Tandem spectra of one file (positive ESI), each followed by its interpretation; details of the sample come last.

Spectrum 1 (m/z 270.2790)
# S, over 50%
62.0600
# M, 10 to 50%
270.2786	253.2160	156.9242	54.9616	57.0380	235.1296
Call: Best ion formula, uncertain: C17H36NO+. A better scan would help confirm this. The spectrum may be mixed. Elutes at 2.2 min. CE 30.
Fragment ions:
  62.0600 = C2H8NO+
  270.2786 = C17H36NO+ (precursor)

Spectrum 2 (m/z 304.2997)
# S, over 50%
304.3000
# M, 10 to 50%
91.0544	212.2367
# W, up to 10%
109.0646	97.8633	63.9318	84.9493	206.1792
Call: Tentatively Benzododecinium, CCCCCCCCCCCC[N+](C)(C)Cc1ccccc1 or a related isomer (C21H38N, [M]+). The spectrum may be mixed. Elutes at 1.4 min. CE 30.

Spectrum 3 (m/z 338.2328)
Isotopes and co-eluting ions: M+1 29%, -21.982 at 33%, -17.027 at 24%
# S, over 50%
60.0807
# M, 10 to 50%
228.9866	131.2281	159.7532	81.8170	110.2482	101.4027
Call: Best ion formula, uncertain: C19H32NO4+. A better scan would help confirm this. Elutes at 2.1 min. CE 30.
Fragment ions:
  60.0807 = C3H10N+

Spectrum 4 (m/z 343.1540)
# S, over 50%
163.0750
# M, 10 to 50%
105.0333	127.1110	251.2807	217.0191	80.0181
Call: Tentatively Di(propylene glycol) dibenzoate, CC(COCC(C)OC(=O)c1ccccc1)OC(=O)c1ccccc1 (C20H22O5, [M+H]+). Class: Benzene and substituted derivatives. The spectrum may be mixed. Elutes at 1.8 min. CE 30.
Chance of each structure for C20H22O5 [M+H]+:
  Di(propylene glycol) dibenzoate, CC(COCC(C)OC(=O)c1ccccc1)OC(=O)c1ccccc1 (0.55)
  3-(3-benzoyloxypropoxy)propyl benzoate, O=C(OCCCOCCCOC(=O)c1ccccc1)c1ccccc1 (0.14)
  2-(2-benzoyloxypropoxy)propyl benzoate, CC(COC(=O)c1ccccc1)OCC(C)OC(=O)c1ccccc1 (0.11)
  2-(1-benzoyloxypropan-2-yloxy)propyl benzoate, CC(COC(=O)c1ccccc1)OC(C)COC(=O)c1ccccc1 (0.06)
  not listed (0.14)
Fragment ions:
  105.0333 = C7H5O+
  127.1110 = C8H15O+
  163.0750 = C10H11O2+

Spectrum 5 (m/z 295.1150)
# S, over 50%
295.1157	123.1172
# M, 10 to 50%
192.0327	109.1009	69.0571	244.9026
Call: Best ion formula, uncertain: C13H20NaO6+. Another ion of the same compound would help confirm this. The spectrum may be mixed. Elutes at 2.1 min. CE 30.
Fragment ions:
  109.1009 = C8H13+
  123.1172 = C9H15+
  295.1157 = C13H20NaO6+ (precursor)

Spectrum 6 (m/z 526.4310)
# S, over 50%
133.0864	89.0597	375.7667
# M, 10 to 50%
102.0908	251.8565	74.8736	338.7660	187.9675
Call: Ion formula C27H60NO8+; adduct and structure open. Class: Organooxygen compounds. A better scan would help confirm this. The spectrum may be mixed. Elutes at 2.2 min. CE 30.

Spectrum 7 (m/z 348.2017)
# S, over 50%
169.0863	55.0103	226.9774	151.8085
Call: Best ion formula, uncertain: C16H30NO7+. Another ion of the same compound would help confirm this. Much of the strong signal is not assigned to this ion. The spectrum may be mixed. Elutes at 2.2 min. CE 30.

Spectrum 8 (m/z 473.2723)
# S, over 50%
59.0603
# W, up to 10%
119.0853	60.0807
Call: By mass alone: 119.0853 C9H11+, 60.0807 C3H10N+, 59.0603 C2H7N2+. The spectrum may be mixed. Elutes at 1.2 min. CE 30.

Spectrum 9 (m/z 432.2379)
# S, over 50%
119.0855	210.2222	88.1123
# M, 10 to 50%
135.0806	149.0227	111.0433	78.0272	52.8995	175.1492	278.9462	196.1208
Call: Best ion formula, uncertain: C24H34NO6+. The spectrum may be mixed. Elutes at 2.2 min. CE 30.
Fragment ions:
  88.1123 = C5H14N+
  111.0433 = C6H7O2+
  119.0855 = C9H11+
  135.0806 = C9H11O+
  149.0227 = C8H5O3+
  210.2222 = C14H28N+

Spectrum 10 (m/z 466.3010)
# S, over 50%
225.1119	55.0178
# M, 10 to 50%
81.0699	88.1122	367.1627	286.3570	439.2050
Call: Candidate ion formulas, none certain: C22H44NO9+ (71% of fragment height). Assuming C22H44NO9+: fragment formulas: 225.1119 C12H17O4+, 81.0699 C6H9+, 55.0178 C3H3O+. The spectrum may be mixed. Elutes at 1.6 min. CE 30.

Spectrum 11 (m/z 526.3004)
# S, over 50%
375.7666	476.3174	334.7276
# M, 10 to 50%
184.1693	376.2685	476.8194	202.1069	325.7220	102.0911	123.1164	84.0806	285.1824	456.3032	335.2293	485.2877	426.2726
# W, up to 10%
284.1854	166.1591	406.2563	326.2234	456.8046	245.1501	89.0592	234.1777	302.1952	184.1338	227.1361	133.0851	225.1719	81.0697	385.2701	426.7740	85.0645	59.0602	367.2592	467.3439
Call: By mass alone: 166.1591 C11H20N+, 123.1164 C9H15+, 102.0911 C5H12NO+, 89.0592 C4H9O2+, 84.0806 C5H10N+, 81.0697 C6H9+. Possible markers: 84.0806 (lysine or pipecolate immonium). The spectrum may be mixed. Elutes at 1.7 min. CE 30.

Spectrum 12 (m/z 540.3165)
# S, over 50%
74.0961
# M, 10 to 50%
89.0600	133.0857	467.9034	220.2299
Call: By mass alone: 133.0857 C6H13O3+, 89.0600 C4H9O2+, 74.0961 C4H12N+. Possible markers: 133.0857 (polyethylene glycol unit), 89.0600 (polyethylene glycol unit). The spectrum may be mixed. Elutes at 1.7 min. CE 30.

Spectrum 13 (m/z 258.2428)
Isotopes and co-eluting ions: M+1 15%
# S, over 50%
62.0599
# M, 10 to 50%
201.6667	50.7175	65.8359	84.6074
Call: Ion formula C15H32NO2+; adduct and structure open. A better scan would help confirm this. Elutes at 2.1 min. CE 30.
Chance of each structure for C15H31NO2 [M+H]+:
  NAE 13:0, CCCCCCCCCCCCC(=O)NCCO (0.21)
  not listed (0.79)
Fragment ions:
  62.0599 = C2H8NO+

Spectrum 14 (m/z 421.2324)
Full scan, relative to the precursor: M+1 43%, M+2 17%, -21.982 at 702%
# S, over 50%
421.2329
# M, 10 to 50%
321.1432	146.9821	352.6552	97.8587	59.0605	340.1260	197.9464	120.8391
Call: Tentatively Tri(butoxyethyl)phosphate, CCCCOCCOP(=O)(OCCOCCCC)OCCOCCCC (C18H39O7P, [M+Na]+). Elutes at 2.2 min. CE 30.

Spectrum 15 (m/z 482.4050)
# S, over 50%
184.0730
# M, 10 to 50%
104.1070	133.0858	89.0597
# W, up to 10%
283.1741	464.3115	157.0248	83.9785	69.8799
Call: By mass alone: 133.0858 C6H13O3+, 104.1070 C5H14NO+, 89.0597 C4H9O2+. Possible markers: 104.1070 (choline). The spectrum may be mixed. Elutes at 2.2 min. CE 30.

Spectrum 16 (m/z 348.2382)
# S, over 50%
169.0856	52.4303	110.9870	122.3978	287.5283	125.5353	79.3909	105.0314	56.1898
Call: Best ion formula, uncertain: C17H34NO6+. A better scan would help confirm this. Much of the strong signal is not assigned to this ion. The spectrum may be mixed. Elutes at 2.2 min. CE 30.

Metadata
Sample origin: Caenorhabditis elegans
Instrument: Thermo Orbitrap ID-X Tribrid
Study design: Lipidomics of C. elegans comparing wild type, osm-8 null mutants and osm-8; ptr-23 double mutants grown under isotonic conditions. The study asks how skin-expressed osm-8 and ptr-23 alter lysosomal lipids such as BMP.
Material: whole worms (day 1 adults)
Time: day 1 adult
Genotype: osm-8(dr170) mutant
Method: positive mode lipidomics, C18
Medium: NGM plates with OP50, 51 mM NaCl
Data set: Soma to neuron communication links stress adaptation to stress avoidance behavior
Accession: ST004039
